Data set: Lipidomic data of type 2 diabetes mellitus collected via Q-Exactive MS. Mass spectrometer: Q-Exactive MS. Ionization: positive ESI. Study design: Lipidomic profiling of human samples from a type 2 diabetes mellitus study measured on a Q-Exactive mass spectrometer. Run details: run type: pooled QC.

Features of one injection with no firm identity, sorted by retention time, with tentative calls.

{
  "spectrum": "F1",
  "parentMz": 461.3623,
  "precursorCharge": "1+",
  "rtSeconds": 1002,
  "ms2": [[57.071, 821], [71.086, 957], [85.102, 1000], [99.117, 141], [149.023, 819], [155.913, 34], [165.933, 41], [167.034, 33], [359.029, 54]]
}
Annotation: Fragments: 85.102 C6H13+, 71.086 C5H11+. [M+H]+ of C29H48O4; a weak lead is CC(C)CCCCCCCCOC(=O)c1ccccc1C(=O)OCCCCCCCC(C)C or something close to it. Likely class: Benzene and substituted derivatives. Confidence 0.51.
Structure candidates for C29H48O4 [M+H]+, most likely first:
CC(C)CCCCCCCCOC(=O)c1ccccc1C(=O)OCCCCCCCC(C)C (16%)
1-O-decyl 2-O-undecyl benzene-1,2-dicarboxylate, CCCCCCCCCCCOC(=O)c1ccccc1C(=O)OCCCCCCCCCC (8%)
CC(C)CCCCCCCCCCOC(=O)c1ccccc1C(=O)OCCCCCC(C)C (5%)
1-O-decyl 2-O-(9-methyldecyl) benzene-1,2-dicarboxylate, CCCCCCCCCCOC(=O)c1ccccc1C(=O)OCCCCCCCCC(C)C (4%)
2-O-(8-methylnonyl) 1-O-undecyl benzene-1,2-dicarboxylate, CCCCCCCCCCCOC(=O)c1ccccc1C(=O)OCCCCCCCC(C)C (3%)
other (64%)

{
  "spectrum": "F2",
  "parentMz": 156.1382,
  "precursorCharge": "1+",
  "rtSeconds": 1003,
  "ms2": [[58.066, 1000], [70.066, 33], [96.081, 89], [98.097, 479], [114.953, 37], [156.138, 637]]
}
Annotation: Main product ions: 98.097 C6H12N+, 58.066 C3H8N+. Tentatively Triacetonamine, CC1(C)CC(=O)CC(C)(C)N1 (C9H17NO, [M+H]+). Confidence 0.66.
Structure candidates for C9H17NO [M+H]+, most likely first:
Triacetonamine, CC1(C)CC(=O)CC(C)(C)N1 (66%)
other (34%)

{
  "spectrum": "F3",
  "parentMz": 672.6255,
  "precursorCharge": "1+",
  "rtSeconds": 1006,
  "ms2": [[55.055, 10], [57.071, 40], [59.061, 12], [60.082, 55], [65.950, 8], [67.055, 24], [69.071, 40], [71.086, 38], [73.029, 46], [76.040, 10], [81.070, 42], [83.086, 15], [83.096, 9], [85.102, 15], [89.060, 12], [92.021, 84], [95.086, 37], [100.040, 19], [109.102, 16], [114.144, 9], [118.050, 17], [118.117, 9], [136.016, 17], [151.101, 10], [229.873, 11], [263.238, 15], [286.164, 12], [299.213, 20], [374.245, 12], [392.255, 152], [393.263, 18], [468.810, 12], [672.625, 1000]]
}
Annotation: Ion formula C42H83NNaO3+; adduct and structure open. Likely class: Sphingolipids. Another ion of the same compound would help confirm this. Confidence 0.97.

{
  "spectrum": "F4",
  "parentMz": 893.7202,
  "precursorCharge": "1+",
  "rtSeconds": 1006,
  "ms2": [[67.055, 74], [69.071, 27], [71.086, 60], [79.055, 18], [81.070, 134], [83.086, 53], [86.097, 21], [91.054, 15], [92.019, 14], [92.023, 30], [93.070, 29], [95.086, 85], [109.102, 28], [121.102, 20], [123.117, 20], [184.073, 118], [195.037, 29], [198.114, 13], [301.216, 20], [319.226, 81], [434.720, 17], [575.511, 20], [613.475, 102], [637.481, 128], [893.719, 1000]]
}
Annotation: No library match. Formula: undetermined. Fragments with one fitting formula: 95.086 C7H11+, 83.086 C6H11+, 81.070 C6H9+, 71.086 C5H11+, 67.055 C5H7+.

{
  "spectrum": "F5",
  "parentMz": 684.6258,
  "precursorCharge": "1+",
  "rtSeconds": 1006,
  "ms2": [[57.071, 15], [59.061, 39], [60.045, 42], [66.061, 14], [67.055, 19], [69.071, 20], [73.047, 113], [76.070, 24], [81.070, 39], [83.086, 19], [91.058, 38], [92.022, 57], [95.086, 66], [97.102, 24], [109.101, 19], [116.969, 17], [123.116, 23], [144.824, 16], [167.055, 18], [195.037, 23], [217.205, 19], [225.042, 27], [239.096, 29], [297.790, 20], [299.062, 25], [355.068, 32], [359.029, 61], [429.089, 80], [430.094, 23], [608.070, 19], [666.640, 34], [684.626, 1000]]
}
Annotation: Ion formula C43H83NNaO3+; adduct and structure open. Another ion of the same compound would help confirm this.

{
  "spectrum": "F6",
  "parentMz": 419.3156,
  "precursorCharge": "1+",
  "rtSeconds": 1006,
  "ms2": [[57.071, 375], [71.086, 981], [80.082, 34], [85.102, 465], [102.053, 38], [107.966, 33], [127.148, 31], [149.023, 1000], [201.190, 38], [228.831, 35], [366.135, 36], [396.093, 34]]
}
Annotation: Fragments: 149.023 C8H5O3+, 71.086 C5H11+. Ion C26H43O4+, likely [M+H]+ of C26H42O4; structure open. Likely class: Benzene and substituted derivatives. Confidence 0.97.
Structure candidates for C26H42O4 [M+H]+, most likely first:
Diisononyl phthalate, CC(C)CCCCCCOC(=O)c1ccccc1C(=O)OCCCCCCC(C)C (30%)
Bis(3,5,5-trimethylhexyl) phthalate, CC(CCOC(=O)c1ccccc1C(=O)OCCC(C)CC(C)(C)C)CC(C)(C)C (5%)
bis(2,4-dimethylheptyl) benzene-1,2-dicarboxylate, CCCC(C)CC(C)COC(=O)c1ccccc1C(=O)OCC(C)CC(C)CCC (3%)
other (62%)

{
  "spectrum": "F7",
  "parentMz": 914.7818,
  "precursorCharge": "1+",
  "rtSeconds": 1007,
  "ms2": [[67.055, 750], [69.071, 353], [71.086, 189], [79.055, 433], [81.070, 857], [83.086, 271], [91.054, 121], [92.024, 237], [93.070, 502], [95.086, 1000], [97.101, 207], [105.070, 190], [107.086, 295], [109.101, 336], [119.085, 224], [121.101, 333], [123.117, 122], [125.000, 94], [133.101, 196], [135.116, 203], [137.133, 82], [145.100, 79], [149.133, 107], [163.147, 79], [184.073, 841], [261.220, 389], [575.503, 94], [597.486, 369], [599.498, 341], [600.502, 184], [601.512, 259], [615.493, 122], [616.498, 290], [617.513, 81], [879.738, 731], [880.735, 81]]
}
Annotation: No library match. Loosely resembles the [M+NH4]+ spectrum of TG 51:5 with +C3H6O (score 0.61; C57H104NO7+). Formula: undetermined. Fragments with one fitting formula: 95.086 C7H11+, 93.070 C7H9+, 81.070 C6H9+, 79.055 C6H7+, 67.055 C5H7+.

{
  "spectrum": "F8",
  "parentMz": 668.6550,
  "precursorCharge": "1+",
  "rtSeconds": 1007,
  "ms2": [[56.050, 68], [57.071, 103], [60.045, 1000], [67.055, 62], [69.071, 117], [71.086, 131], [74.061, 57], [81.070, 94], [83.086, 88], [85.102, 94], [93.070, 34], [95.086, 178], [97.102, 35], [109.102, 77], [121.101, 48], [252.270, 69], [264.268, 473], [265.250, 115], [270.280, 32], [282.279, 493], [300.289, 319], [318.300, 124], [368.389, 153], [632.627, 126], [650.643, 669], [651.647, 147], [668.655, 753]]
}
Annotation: Main product ions: 368.389 C24H50NO+, 95.086 C7H11+, 71.086 C5H11+, 69.071 C5H9+, 60.045 C2H6NO+, 57.071 C4H9+. Probably Cer 42:0;O3, C42H85NO4, as [M+H]+.

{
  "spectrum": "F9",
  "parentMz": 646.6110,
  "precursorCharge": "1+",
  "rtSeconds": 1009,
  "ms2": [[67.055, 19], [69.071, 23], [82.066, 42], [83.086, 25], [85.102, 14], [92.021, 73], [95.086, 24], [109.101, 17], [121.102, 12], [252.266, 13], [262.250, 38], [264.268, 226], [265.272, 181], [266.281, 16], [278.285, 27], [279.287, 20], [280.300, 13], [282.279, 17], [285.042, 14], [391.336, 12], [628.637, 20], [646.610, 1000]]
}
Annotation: Ion formula probably C40H81NNaO3+. Another ion of the same compound would help confirm this.

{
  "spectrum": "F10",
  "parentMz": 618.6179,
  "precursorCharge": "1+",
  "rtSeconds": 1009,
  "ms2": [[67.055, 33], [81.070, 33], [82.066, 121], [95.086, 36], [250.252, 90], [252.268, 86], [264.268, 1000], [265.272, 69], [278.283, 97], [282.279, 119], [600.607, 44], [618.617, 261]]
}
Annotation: Ion formula C41H80NO2+; adduct and structure open.

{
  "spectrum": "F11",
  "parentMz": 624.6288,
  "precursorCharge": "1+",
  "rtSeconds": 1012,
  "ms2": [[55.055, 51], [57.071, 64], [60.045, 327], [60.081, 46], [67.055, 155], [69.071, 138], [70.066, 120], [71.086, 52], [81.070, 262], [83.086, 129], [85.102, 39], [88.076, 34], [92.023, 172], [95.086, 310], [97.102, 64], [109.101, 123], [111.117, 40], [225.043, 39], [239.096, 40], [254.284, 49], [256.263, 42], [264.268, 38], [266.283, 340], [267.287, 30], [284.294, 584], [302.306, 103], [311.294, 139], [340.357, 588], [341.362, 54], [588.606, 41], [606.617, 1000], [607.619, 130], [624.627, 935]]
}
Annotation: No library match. Formula: undetermined. Fragments with one fitting formula: 95.086 C7H11+, 81.070 C6H9+, 69.071 C5H9+, 67.055 C5H7+, 60.045 C2H6NO+.

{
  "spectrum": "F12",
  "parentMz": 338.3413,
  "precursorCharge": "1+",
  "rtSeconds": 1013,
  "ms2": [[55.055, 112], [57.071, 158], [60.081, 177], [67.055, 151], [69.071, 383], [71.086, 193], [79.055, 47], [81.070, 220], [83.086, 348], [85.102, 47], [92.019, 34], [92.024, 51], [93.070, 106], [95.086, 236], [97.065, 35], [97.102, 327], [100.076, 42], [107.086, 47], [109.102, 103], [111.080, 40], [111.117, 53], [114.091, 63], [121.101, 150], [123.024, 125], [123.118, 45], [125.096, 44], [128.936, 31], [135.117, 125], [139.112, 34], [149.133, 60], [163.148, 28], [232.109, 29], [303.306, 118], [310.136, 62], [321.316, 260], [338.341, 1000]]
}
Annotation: Peaks explained: 321.316 C22H41O+, 97.102 C7H13+, 95.086 C7H11+, 83.086 C6H11+, 81.070 C6H9+, 69.071 C5H9+. Ion C22H44NO+, likely [M+H]+ of C22H43NO; structure open. Likely class: Fatty Acyls. Confidence 0.89.

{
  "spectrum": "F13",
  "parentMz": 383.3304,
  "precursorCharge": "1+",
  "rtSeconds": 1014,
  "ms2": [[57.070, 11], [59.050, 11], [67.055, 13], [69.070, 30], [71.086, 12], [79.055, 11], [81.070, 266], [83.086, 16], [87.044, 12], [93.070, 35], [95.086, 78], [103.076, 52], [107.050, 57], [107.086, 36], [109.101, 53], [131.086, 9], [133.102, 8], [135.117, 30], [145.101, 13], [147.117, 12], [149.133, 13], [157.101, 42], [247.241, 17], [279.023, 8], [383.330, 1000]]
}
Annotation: Peaks explained: 95.086 C7H11+, 81.070 C6H9+. [M+H]+ of C27H42O; a weak lead is 3,5-cholestadien-7-one, CC(C)CCCC(C)C1CCC2C3C(=O)C=C4C=CCCC4(C)C3CCC12C or something close to it. Confidence 0.51.
Structure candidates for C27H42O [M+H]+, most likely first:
3,5-cholestadien-7-one, CC(C)CCCC(C)C1CCC2C3C(=O)C=C4C=CCCC4(C)C3CCC12C (41%)
CC(C)CCCC(C)C1CCC2C3=CC=C4CC(=O)CCC4(C)C3CCC21C (20%)
CC(C)CCCC(C)C1CCC2C3=CC(=O)C4CC=CCC4(C)C3CCC21C (6%)
other (33%)

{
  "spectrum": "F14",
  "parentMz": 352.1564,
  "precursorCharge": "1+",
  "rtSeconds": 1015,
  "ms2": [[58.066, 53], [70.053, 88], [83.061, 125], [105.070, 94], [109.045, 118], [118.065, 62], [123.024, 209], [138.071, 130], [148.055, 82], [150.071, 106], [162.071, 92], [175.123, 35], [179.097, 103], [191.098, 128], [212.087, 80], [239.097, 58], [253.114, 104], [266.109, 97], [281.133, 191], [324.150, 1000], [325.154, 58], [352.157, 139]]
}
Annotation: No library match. Formula: undetermined. Fragments with one fitting formula: 118.065 C8H8N+, 105.070 C8H9+, 83.061 C4H7N2+.

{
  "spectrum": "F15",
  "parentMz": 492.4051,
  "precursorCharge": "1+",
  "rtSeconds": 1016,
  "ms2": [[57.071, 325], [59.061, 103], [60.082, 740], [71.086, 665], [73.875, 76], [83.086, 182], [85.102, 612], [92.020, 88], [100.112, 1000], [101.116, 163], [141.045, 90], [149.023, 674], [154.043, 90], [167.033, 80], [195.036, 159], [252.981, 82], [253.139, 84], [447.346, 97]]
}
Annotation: Ion formula probably C30H54NO4+. Likely class: Benzene and substituted derivatives. A better scan would help confirm this. Confidence 0.80.

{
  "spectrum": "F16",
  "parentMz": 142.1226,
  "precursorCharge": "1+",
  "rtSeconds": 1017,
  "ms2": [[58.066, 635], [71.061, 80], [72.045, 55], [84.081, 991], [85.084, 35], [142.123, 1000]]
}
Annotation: Main product ions: 84.081 C5H10N+, 72.045 C3H6NO+, 58.066 C3H8N+. Ion C8H16NO+, likely [M+H]+ of C8H15NO; structure open. Confidence 0.72.
